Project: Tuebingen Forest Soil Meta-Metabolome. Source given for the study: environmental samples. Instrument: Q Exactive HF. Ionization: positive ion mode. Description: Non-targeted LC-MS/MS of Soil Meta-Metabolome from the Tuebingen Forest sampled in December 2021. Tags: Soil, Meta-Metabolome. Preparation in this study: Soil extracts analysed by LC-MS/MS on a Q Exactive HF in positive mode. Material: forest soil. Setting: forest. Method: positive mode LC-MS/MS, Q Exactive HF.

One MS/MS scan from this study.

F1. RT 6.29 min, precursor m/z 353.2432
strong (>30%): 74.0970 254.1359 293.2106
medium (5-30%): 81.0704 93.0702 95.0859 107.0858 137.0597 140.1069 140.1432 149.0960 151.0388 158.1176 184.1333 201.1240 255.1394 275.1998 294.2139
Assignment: Ion formula probably C19H33N2O4+. This spectrum alone may not be enough to confirm it. Confidence 0.53.
Peak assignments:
  m/z 74.0970 C4H12N+
  m/z 81.0704 C6H9+
  m/z 93.0702 C7H9+
  m/z 95.0859 C7H11+
  m/z 107.0858 C8H11+
  m/z 137.0597 C8H9O2+
  m/z 140.1069 C8H14NO+
  m/z 140.1432 C9H18N+
  m/z 151.0388 C8H7O3+
  m/z 158.1176 C8H16NO2+ loss of C11H17NO2
  m/z 184.1333 C10H18NO2+ loss of C9H15NO2
  m/z 201.1240 C9H17N2O3+ loss of C10H16O
